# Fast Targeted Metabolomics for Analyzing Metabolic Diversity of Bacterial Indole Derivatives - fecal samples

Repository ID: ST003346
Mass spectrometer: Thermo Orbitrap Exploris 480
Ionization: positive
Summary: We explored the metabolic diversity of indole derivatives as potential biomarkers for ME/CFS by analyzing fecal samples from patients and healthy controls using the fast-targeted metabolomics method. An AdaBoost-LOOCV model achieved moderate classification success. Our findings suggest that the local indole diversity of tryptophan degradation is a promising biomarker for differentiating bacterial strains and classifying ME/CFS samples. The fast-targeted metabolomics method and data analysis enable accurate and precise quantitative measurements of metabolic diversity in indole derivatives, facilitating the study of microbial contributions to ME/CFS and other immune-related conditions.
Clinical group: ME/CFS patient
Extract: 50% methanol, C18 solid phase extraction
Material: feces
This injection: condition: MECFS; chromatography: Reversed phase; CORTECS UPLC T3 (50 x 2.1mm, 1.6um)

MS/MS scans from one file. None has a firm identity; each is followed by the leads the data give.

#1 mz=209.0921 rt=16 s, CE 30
strong (>30%): 148.1131 209.0930 [precursor]
medium (5-30%): 70.0656 [C4H8N+] 84.0449 [C4H6NO+] 84.0812 [C5H10N+] 86.0970 106.0493 112.0376 123.0676 130.0507 [C5H8NO3+] 150.0560 [C8H8NO2+] 150.0919 [C9H12NO+] 163.0875 [C9H11N2O+] 181.0981 [C9H13N2O2+]
Assignment: Likely formula C10H12N2O3 ([M+H]+, ion C10H13N2O3+).

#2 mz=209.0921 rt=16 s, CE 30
strong (>30%): 148.1131 209.0929 [precursor]
medium (5-30%): 70.0656 [C4H8N+] 84.0449 [C4H6NO+] 84.0814 [C5H10N+] 86.0970 106.0493 110.0717 112.0376 123.0676 [C7H9NO+•] 130.0507 [C5H8NO3+] 150.0558 [C8H8NO2+] 181.0981 [C9H13N2O2+] 192.0664 [C10H10NO3+]
Assignment: Likely formula C10H12N2O3 ([M+H]+, ion C10H13N2O3+).

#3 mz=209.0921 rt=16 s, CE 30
strong (>30%): 148.1130 209.0929 [precursor]
medium (5-30%): 70.0656 [C4H8N+] 84.0449 [C4H6NO+] 84.0813 [C5H10N+] 86.0970 110.0718 112.0375 123.0675 130.0507 [C5H8NO3+] 150.0558 [C8H8NO2+] 163.0876 [C9H11N2O+] 181.0981 [C9H13N2O2+] 191.0826 [C10H11N2O2+]
Assignment: Likely formula C10H12N2O3 ([M+H]+, ion C10H13N2O3+).
